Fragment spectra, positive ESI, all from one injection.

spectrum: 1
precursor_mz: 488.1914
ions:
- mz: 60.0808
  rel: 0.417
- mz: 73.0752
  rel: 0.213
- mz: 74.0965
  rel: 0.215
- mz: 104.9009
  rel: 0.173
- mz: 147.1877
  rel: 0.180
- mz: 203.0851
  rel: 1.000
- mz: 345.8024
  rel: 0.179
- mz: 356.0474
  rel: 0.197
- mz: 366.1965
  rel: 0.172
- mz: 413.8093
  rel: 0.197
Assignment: Formula candidates: C25H30NO9+ (score 0.70, explains 41%). Elutes at 2.1 min. CE 21.

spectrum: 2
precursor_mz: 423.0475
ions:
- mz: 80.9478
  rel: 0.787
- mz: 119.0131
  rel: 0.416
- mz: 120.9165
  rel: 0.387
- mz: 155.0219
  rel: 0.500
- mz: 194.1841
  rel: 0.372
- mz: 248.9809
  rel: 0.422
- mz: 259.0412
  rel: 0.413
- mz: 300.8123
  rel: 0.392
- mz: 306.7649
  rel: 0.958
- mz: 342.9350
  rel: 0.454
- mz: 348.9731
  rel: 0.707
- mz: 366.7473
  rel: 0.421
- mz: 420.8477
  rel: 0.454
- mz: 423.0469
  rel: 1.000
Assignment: Best ion formula, uncertain: C20H16KO8+. This ion alone may not settle the call. Much of the strong signal is not assigned to this ion. Elutes at 2.1 min. CE 21.

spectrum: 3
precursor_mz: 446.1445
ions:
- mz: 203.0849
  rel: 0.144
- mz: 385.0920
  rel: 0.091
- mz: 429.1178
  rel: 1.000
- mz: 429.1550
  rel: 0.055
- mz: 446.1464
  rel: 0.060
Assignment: Precursor loses NH3 to 429.1178. Formula candidates: C22H24NO9+ (score 0.88, explains 73%). The first would be C22H20O9 as [M+NH4]+. Under C22H24NO9+: main product ions: 429.1178 C22H21O9+, 385.0920 C20H17O8+, 203.0849 C16H11+. Elutes at 2.1 min. CE 21.

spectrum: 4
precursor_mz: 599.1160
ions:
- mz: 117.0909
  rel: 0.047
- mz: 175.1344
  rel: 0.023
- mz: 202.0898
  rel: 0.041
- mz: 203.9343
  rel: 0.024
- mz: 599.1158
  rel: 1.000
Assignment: Best ion formula, uncertain: C30H24NaO12+. This ion alone may not settle the call. Elutes at 2.2 min. CE 21.

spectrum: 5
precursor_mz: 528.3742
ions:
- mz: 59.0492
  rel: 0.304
  assignment: "C3H7O+"
- mz: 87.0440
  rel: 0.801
  assignment: "C4H7O2+"
- mz: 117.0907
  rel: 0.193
  assignment: "C6H13O2+"
- mz: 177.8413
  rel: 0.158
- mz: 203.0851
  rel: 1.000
  assignment: "C16H11+"
- mz: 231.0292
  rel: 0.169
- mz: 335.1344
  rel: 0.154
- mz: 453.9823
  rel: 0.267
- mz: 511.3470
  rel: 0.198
  assignment: "C25H51O10+"
- mz: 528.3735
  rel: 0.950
  assignment: "C25H54NO10+ (precursor)"
Assignment: Best ion formula, uncertain: C25H54NO10+. The call may need more than this one scan. Estimated probability 0.56. Elutes at 2.2 min. CE 21.

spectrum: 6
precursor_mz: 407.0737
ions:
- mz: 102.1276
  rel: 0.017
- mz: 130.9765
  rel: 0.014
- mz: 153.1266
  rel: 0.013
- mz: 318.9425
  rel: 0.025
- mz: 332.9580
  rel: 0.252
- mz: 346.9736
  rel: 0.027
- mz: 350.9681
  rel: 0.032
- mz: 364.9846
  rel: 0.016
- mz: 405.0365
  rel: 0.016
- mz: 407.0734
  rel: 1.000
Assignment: Likely inorganic or metal-containing ion. Estimated probability 0.80. Elutes at 2.2 min. CE 21.

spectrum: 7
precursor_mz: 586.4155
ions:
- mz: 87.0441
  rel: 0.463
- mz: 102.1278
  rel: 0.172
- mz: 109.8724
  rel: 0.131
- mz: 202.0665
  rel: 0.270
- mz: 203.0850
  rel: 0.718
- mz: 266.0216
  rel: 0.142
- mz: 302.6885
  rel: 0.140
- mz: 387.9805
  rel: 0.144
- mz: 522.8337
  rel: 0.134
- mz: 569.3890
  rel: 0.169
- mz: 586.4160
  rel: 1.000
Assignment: Precursor loses NH3 to 569.3890. Elutes at 2.3 min. CE 21.

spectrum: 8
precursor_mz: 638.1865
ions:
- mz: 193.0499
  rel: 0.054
  assignment: "C10H9O4+"
- mz: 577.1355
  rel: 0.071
  assignment: "C30H25O12+"
- mz: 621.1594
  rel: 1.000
  assignment: "C32H29O13+"
- mz: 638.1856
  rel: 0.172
  assignment: "C32H32NO13+ (precursor)"
Assignment: Best ion formula, uncertain: C32H32NO13+. Estimated probability 0.52. Elutes at 2.3 min. CE 21.

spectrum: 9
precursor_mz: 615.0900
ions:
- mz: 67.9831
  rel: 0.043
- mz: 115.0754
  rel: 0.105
  assignment: "C6H11O2+"
- mz: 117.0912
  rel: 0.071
  assignment: "C6H13O2+"
- mz: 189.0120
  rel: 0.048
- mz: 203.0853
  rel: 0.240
  assignment: "C16H11+"
- mz: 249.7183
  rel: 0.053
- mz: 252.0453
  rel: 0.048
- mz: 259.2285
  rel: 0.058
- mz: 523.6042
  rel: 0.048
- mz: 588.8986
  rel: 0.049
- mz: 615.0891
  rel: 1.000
  assignment: "C30H24KO12+ (precursor)"
Assignment: Best ion formula, uncertain: C30H24KO12+. This ion alone may not settle the call. Estimated probability 0.70. Elutes at 2.3 min. CE 21.

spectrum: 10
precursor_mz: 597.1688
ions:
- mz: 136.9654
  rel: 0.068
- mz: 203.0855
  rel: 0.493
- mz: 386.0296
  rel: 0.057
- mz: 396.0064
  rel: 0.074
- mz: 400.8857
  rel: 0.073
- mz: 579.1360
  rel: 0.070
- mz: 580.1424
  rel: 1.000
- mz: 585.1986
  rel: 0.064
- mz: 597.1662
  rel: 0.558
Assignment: Precursor loses NH3 to 580.1424. Formula candidates: C33H29N2O7S+ (score 0.60, explains 76%); C28H34N2NaO7S2+ (score 0.18, explains 84%). Elutes at 2.3 min. CE 21.

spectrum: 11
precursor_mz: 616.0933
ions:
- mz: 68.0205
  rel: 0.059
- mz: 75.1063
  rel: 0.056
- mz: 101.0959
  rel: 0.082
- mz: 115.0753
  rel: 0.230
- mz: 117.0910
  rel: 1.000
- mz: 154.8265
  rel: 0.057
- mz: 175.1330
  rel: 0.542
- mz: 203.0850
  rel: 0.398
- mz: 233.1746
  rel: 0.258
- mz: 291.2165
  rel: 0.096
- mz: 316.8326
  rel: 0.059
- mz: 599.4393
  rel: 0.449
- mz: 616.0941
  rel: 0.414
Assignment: Unknown. The spectrum may be mixed. Elutes at 2.4 min. CE 21.

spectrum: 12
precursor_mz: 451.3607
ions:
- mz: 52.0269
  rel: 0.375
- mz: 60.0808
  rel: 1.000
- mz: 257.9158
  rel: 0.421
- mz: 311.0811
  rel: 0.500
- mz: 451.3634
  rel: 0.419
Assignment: Best ion formula, uncertain: C27H48NO4+. What was isolated is the M+1 isotope of that ion. Elutes at 2.5 min. CE 21.

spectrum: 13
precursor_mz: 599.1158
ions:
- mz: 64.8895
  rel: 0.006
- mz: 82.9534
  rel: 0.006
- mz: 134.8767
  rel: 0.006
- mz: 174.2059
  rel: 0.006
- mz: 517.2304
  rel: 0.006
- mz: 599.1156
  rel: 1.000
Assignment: Best ion formula, uncertain: C30H24NaO12+. This ion alone may not settle the call. Elutes at 2.6 min. CE 21.

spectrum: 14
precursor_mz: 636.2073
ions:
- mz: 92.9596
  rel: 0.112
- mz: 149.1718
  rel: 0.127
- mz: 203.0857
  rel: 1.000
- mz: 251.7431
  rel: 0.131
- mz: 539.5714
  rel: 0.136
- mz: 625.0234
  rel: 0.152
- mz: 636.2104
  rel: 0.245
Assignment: Formula candidates: C33H34NO12+ (score 0.10, explains 36%). Elutes at 2.6 min. CE 21.

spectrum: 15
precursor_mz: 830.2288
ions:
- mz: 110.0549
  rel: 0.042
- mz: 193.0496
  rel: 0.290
  assignment: "C10H9O4+"
- mz: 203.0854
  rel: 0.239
  assignment: "C16H11+"
- mz: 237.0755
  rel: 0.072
  assignment: "C12H13O5+"
- mz: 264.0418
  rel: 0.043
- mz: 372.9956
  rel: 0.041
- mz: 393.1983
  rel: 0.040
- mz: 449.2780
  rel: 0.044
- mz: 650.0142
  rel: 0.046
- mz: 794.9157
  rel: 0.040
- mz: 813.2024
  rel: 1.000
  assignment: "C42H37O17+"
- mz: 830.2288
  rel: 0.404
  assignment: "C42H40NO17+ (precursor)"
Assignment: [M+NH4]+ of C42H36O17; best candidate, uncertain: O=C1OCCOCCOC(=O)c2ccc(cc2)C(=O)OCCOC(=O)c2ccc(cc2)C(=O)OCCOC(=O)c2ccc(cc2)C(=O)OCCOC(=O)c2ccc1cc2. Estimated probability 0.51. Elutes at 2.6 min. CE 21.
Chance of each structure for C42H36O17 [M+NH4]+: O=C1OCCOCCOC(=O)c2ccc(cc2)C(=O)OCCOC(=O)c2ccc(cc2)C(=O)OCCOC(=O)c2ccc(cc2)C(=O)OCCOC(=O)c2ccc1cc2 (0.51); other (0.49)

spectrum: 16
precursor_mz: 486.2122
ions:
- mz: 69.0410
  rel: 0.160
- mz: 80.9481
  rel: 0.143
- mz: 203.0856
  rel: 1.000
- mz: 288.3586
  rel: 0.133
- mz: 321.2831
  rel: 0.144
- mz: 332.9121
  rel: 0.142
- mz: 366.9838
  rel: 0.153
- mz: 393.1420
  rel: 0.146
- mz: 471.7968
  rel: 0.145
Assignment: Formula candidates: C26H32NO8+ (score 0.18, explains 34%). The spectrum may be mixed. Elutes at 2.6 min. CE 21.

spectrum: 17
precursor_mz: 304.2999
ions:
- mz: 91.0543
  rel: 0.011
  assignment: "C7H7+"
- mz: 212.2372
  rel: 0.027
  assignment: "C14H30N+"
- mz: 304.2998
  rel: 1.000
  assignment: "C21H38N+ (precursor)"
Assignment: Benzododecinium, CCCCCCCCCCCC[N+](C)(C)Cc1ccccc1 or a close isomer (C21H38N, [M]+). Class: Benzene and substituted derivatives. Estimated probability 0.97. Elutes at 2.7 min. CE 21.
Chance of each structure for C21H38N [M]+: Benzododecinium, CCCCCCCCCCCC[N+](C)(C)Cc1ccccc1 (0.97); other (0.03)

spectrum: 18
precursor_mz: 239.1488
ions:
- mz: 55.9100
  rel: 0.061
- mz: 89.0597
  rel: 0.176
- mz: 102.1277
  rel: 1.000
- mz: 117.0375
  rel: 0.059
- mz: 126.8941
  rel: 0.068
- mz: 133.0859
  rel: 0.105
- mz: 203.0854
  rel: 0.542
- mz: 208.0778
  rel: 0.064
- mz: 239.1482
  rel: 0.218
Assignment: No confident match or formula. The spectrum may be mixed. Elutes at 2.7 min. CE 21.

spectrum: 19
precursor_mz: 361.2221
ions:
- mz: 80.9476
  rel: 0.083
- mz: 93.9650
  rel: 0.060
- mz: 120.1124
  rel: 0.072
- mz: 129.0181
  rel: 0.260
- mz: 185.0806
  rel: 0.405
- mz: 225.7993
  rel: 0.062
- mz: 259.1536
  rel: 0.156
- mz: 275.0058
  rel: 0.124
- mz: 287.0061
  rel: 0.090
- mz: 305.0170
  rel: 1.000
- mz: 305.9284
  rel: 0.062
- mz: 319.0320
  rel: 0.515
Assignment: Composition C18H33O7+; not identified further. Much of the strong signal is not assigned to this ion. Elutes at 3.1 min. CE 21.

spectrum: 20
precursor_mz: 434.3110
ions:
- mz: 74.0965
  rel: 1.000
  assignment: "C4H12N+"
- mz: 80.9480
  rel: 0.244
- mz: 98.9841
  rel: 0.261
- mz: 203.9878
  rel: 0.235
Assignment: Best ion formula, uncertain: C22H44NO7+. Estimated probability 0.54. Elutes at 3.2 min. CE 21.
Chance of each structure for C22H40O7 [M+NH4]+: Agaric Acid, CCCCCCCCCCCCCCCCC(C(=O)O)C(O)(CC(=O)O)C(=O)O (0.11); other (0.89)

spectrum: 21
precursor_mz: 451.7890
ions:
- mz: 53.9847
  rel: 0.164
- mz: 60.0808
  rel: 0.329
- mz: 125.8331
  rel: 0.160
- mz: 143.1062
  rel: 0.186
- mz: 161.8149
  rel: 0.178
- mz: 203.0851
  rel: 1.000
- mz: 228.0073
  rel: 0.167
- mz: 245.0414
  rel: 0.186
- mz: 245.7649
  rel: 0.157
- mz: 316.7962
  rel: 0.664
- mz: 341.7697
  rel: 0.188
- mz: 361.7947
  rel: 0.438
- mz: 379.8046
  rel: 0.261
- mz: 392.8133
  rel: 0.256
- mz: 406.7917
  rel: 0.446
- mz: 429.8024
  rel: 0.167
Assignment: Likely inorganic or metal-containing ion. Estimated probability 0.65. The spectrum may be mixed. Elutes at 3.3 min. CE 21.

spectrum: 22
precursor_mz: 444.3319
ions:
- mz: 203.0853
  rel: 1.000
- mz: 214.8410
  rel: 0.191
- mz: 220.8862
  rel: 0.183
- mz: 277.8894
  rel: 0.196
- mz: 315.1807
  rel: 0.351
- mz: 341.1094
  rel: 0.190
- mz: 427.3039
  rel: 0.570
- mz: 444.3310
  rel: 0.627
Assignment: Best ion formula, uncertain: C24H46NO6+. Elutes at 3.5 min. CE 21.

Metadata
Sample origin: Homo sapiens; human cytomegalovirus
Instrument: Thermo Orbitrap Exploris 240
Run details: method: positive mode, reversed phase C18; time: 72 hours post infection; treatment: HCMV infection with vehicle (water); strain: primary human foreskin fibroblasts (HFF); material: cultured primary fibroblast cells; sample source: Primary human fibroblast cells (HFF)
Data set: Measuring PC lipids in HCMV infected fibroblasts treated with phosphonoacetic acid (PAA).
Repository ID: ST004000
